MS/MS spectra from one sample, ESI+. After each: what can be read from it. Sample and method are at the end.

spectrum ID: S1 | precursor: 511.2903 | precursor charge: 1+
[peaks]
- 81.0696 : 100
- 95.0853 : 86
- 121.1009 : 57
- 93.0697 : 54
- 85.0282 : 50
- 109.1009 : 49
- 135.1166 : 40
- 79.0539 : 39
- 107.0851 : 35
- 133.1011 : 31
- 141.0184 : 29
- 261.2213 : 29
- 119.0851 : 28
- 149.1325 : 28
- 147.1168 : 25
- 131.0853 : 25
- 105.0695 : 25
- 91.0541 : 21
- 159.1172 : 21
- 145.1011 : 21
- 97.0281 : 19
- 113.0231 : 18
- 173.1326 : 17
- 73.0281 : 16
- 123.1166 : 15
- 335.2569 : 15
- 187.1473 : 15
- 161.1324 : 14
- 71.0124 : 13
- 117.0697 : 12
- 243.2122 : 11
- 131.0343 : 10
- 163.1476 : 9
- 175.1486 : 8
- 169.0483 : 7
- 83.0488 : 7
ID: Tentative composition C27H43O9+. RT 691 s.
Peaks: m/z 71.0124 C3H3O2+ | m/z 73.0281 C3H5O2+ | m/z 79.0539 C6H7+ | m/z 81.0696 C6H9+ | m/z 83.0488 C5H7O+ | m/z 85.0282 C4H5O2+ | m/z 91.0541 C7H7+ | m/z 93.0697 C7H9+ | m/z 95.0853 C7H11+ | m/z 97.0281 C5H5O2+ | m/z 105.0695 C8H9+ | m/z 107.0851 C8H11+ | m/z 109.1009 C8H13+ | m/z 113.0231 C5H5O3+ | m/z 117.0697 C9H9+ | m/z 119.0851 C9H11+ | m/z 121.1009 C9H13+ | m/z 123.1166 C9H15+ | m/z 131.0343 C5H7O4+ | m/z 131.0853 C10H11+ | m/z 133.1011 C10H13+ | m/z 135.1166 C10H15+ | m/z 141.0184 C6H5O4+ | m/z 145.1011 C11H13+ | m/z 147.1168 C11H15+ | m/z 149.1325 C11H17+ | m/z 159.1172 C12H15+ | m/z 161.1324 C12H17+ | m/z 163.1476 C12H19+ | m/z 169.0483 C8H9O4+ | m/z 173.1326 C13H17+ | m/z 175.1486 C13H19+ | m/z 187.1473 C14H19+ | m/z 261.2213 C18H29O+ | m/z 335.2569 C21H35O3+

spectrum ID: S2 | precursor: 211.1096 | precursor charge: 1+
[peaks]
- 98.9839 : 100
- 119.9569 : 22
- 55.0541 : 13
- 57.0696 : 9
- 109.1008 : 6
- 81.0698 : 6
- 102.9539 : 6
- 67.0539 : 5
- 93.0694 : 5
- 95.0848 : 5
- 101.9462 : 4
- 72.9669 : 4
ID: Tentative composition C8H20O4P+. RT 701 s.
Peaks: m/z 55.0541 C4H7+ | m/z 57.0696 C4H9+ | m/z 67.0539 C5H7+ | m/z 81.0698 C6H9+ | m/z 93.0694 C7H9+ | m/z 95.0848 C7H11+ | m/z 98.9839 H4O4P+ | m/z 109.1008 C8H13+

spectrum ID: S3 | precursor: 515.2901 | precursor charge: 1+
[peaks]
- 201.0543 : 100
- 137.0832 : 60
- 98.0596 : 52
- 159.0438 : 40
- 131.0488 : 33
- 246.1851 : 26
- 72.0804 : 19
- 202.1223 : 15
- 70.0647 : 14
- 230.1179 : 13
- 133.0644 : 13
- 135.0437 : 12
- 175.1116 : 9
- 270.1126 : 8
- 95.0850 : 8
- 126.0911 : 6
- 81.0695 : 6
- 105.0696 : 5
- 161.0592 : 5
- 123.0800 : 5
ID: Tentative formulas, best first: C32H39N2O4+ 0.52. Top candidate: [M+H]+ of C32H38N2O4. Under C32H39N2O4+: assigned ions: 270.1126 C16H16NO3+, 246.1851 C16H24NO+, 230.1179 C14H16NO2+, 202.1223 C13H16NO+, 201.0543 C12H9O3+, 175.1116 C12H15O+, 161.0592 C10H9O2+, 159.0438 C10H7O2+, 135.0437 C8H7O2+, 133.0644 C9H9O+, 131.0488 C9H7O+, 126.0911 C7H12NO+, 123.0800 C8H11O+, 105.0696 C8H9+, 98.0596 C5H8NO+, 95.0850 C7H11+, 81.0695 C6H9+, 72.0804 C4H10N+, 70.0647 C4H8N+. RT 708 s.

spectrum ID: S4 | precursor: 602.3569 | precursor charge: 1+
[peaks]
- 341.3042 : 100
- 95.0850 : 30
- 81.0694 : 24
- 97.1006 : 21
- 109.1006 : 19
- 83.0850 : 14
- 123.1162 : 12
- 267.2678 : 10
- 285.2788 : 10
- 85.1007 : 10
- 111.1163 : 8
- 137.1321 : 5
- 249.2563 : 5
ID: A weak lead: SQMG 18:0, C27H52O11S, [M+NH4]+. RT 712 s.
Peaks: m/z 81.0694 C6H9+ | m/z 83.0850 C6H11+ | m/z 85.1007 C6H13+ | m/z 95.0850 C7H11+ | m/z 97.1006 C7H13+ | m/z 109.1006 C8H13+ | m/z 111.1163 C8H15+ | m/z 123.1162 C9H15+ | m/z 137.1321 C10H17+ | m/z 249.2563 C18H33+ | m/z 267.2678 C18H35O+ | m/z 285.2788 C18H37O2+ | m/z 341.3042 C21H41O3+

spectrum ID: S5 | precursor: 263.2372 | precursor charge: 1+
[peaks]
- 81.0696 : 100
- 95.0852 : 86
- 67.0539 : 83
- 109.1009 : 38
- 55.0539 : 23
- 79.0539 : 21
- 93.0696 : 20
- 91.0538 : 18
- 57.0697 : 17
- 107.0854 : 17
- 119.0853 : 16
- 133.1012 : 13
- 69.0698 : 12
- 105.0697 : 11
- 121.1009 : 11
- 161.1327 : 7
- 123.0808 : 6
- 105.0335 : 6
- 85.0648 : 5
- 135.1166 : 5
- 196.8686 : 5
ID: Ion formula C18H31O+; adduct and structure open. Class: Fatty Acyls. RT 746 s.
Peaks: m/z 55.0539 C4H7+ | m/z 57.0697 C4H9+ | m/z 67.0539 C5H7+ | m/z 69.0698 C5H9+ | m/z 79.0539 C6H7+ | m/z 81.0696 C6H9+ | m/z 85.0648 C5H9O+ | m/z 91.0538 C7H7+ | m/z 93.0696 C7H9+ | m/z 95.0852 C7H11+ | m/z 105.0697 C8H9+ | m/z 107.0854 C8H11+ | m/z 109.1009 C8H13+ | m/z 119.0853 C9H11+ | m/z 121.1009 C9H13+ | m/z 123.0808 C8H11O+ | m/z 133.1012 C10H13+ | m/z 135.1166 C10H15+ | m/z 161.1327 C12H17+

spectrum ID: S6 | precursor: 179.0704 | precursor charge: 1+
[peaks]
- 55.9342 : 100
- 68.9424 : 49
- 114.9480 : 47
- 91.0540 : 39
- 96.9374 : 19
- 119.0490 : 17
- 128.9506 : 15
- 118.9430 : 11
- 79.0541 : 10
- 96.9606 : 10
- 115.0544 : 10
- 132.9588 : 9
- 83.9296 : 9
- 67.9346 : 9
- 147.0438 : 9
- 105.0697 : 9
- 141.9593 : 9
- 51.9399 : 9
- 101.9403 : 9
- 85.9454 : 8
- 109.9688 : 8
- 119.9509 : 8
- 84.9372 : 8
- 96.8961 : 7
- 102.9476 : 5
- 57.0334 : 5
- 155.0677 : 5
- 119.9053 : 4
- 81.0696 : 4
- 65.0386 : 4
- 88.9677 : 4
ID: Likely formula C10H10O3 ([M+H]+, ion C10H11O3+). Some main peaks are unassigned, so the spectrum may be mixed. RT 758 s.

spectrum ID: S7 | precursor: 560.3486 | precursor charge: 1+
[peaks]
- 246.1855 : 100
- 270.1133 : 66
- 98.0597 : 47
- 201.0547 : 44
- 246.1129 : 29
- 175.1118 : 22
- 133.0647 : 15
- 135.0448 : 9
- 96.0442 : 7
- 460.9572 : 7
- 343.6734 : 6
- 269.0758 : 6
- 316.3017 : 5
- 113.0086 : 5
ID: Low-mass fragments fit 98.0597 C5H8NO+, 96.0442 C5H6NO+. RT 763 s.

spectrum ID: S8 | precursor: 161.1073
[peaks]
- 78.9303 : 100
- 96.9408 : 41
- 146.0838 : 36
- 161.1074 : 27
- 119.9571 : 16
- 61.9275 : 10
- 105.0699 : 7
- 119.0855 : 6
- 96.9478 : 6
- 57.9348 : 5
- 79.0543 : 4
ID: Likely formula C10H12N2 ([M+H]+, ion C10H13N2+). Some main peaks are unassigned, so the spectrum may be mixed. RT 774 s.

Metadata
Species: Piper
Mass spectrometer: Orbitrap ID-X
Preparation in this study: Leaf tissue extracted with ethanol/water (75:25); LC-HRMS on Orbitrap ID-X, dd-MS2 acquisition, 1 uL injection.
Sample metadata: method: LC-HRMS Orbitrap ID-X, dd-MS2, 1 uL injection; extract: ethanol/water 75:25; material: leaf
Dataset: Piper Plants LC-HRMS Screening
Keywords: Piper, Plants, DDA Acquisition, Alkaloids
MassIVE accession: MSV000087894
